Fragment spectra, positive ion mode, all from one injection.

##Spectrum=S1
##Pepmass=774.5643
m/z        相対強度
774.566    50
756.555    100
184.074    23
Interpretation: Probably PC 34:2;O, C42H80NO9P, as [M+H]+. tR 4.3 min.
Peaks: 184.074 C5H15NO4P+ | 756.555 C42H79NO8P+ | 774.566 C42H81NO9P+ (precursor)

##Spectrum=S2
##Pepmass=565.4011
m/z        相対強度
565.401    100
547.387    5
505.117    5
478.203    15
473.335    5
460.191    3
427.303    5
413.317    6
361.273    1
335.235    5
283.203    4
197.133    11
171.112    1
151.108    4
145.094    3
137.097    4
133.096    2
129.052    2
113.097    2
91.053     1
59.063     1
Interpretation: Low-mass fragments fit 151.108 C5H15N2O3+, 137.097 C9H13O+. tR 4.4 min.

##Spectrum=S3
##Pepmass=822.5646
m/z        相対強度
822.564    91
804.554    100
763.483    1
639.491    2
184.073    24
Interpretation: Probably PC 38:6;O, C46H80NO9P, as [M+H]+. tR 4.4 min.
Peaks: 184.073 C5H15NO4P+ | 804.554 C46H79NO8P+ | 822.564 C46H81NO9P+ (precursor)

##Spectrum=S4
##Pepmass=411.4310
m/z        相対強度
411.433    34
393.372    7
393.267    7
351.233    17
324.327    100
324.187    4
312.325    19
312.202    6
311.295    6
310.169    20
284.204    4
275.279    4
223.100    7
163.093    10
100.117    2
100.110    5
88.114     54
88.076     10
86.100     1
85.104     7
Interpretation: Tentative composition C26H55N2O+. This scan alone may not settle the call. tR 4.4 min.

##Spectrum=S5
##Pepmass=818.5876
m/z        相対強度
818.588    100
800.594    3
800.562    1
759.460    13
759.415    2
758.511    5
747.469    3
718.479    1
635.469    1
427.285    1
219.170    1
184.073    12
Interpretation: Tentative composition C44H85NO10P+. This scan alone may not settle the call. tR 4.4 min.

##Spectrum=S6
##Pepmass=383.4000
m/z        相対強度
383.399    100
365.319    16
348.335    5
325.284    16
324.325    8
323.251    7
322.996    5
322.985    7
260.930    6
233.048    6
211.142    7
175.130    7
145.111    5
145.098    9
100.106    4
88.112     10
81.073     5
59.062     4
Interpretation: Tentative composition C24H51N2O+. This scan alone may not settle the call. tR 4.4 min.

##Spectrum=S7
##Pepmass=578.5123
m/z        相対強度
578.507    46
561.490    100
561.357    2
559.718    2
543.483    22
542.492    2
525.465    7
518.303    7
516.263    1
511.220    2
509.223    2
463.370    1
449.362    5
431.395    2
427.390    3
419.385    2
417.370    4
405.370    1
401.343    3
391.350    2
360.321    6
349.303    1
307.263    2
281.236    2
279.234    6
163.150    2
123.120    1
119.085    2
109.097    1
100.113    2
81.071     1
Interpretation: Likely formula C36H64O4 ([M+NH4]+, ion C36H68NO4+). Likely class: Fatty Acyls. This scan alone may not settle the call. tR 4.4 min.
Peaks: 279.234 C18H31O2+ | 449.362 C28H49O4+ | 543.483 C36H63O3+ | 561.490 C36H65O4+
Structure candidates for C36H64O4 [M+NH4]+, most likely first: CCCCCCC1C=CC(CCCCCCCC(=O)O)C(C=CCCCCCCCC(=O)O)C1CCCCCC (0.23) | CCCCCC1C=CC(CCCCCCCCC(=O)O)C(CC=CCCCCCCCC(=O)O)C1CCCCC (0.10) | CCCCCC=CCC1C(CCCCCC)C=CC(CCCCCCCC(=O)O)C1CCCCCCCC(=O)O (0.09) | CCCCCCCCC1C=CC(CCCCCC(=O)O)C(CC=CCCCCC(=O)O)C1CCCCCCCC (0.03) | CCCCCC=CC1C(CCCCC)C=CC(CCCCCCCCC(=O)O)C1CCCCCCCCC(=O)O (0.03) | other (0.52)

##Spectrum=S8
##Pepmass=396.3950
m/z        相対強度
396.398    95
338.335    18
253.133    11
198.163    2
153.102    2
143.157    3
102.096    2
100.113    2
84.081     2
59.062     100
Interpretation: Tentative composition C24H50N3O+. Another ion of the same compound would help confirm this. Much of the strong signal is not assigned to this ion. tR 4.5 min.

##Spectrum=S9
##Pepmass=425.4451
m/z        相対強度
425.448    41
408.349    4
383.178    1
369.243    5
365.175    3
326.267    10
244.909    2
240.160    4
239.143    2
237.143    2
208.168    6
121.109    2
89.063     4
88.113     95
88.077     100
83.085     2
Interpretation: Tentative composition C27H57N2O+. This scan alone may not settle the call. tR 4.5 min.
Peaks: 88.077 C4H10NO+ | 88.113 C5H14N+ | 425.448 C27H57N2O+ (precursor)

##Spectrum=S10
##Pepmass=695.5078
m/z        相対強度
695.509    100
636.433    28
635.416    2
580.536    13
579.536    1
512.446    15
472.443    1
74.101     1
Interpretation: Composition C37H73N2NaO6P+; not identified further. tR 4.5 min.

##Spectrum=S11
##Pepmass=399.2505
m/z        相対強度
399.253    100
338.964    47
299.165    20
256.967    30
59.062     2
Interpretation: Tentative composition C18H40O7P+. tR 4.5 min.

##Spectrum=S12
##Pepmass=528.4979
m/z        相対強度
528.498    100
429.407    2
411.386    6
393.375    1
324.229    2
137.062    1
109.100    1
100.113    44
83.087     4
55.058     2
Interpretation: Low-mass fragments fit 100.113 C6H14N+. Formula candidates: C32H66NO4+ (50% of fragment height). tR 4.5 min.

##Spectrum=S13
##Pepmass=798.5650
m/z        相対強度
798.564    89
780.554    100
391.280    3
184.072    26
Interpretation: Likely formula C44H80NO9P ([M+H]+, ion C44H81NO9P+). Likely class: Glycerophospholipids. tR 4.5 min.
Peaks: 780.554 C44H79NO8P+ | 798.564 C44H81NO9P+ (precursor)

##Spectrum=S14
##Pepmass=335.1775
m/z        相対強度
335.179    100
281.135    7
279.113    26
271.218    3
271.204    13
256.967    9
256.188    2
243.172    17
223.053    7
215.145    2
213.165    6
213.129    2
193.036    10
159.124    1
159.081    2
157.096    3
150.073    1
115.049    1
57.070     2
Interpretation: Tentative composition C19H28O3P+. Possibly formed in the source. tR 4.5 min.

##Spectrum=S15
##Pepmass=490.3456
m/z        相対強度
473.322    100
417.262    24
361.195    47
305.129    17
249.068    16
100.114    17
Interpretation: Tentative composition C29H49NO3P+. tR 4.6 min.
Peaks: 249.068 C13H14O3P+ | 305.129 C17H22O3P+ | 361.195 C21H30O3P+ | 473.322 C29H46O3P+
Structure candidates for C29H45O3P [M+NH4]+, most likely first: bis(2,4-ditert-butylphenyl) methyl phosphite, COP(Oc1ccc(C(C)(C)C)cc1C(C)(C)C)Oc1ccc(C(C)(C)C)cc1C(C)(C)C (0.30) | CC(C)(C)c1ccc(OP(C)(=O)Oc2ccc(C(C)(C)C)cc2C(C)(C)C)c(C(C)(C)C)c1 (0.11) | other (0.59)

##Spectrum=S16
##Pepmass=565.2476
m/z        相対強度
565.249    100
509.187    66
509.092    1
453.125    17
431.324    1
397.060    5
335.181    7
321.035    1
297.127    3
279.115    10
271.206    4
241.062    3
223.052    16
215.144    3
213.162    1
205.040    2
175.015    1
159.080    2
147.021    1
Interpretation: Tentative composition C29H43O7P2+. tR 4.7 min.
Peaks: 215.144 C15H19O+ | 223.052 C11H12O3P+ | 271.206 C19H27O+ | 279.115 C15H20O3P+ | 335.181 C26H23+ | 397.060 C17H19O7P2+ | 453.125 C21H27O7P2+ | 509.187 C25H35O7P2+ | 565.249 C29H43O7P2+ (precursor)

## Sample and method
Run type: pooled QC
Method: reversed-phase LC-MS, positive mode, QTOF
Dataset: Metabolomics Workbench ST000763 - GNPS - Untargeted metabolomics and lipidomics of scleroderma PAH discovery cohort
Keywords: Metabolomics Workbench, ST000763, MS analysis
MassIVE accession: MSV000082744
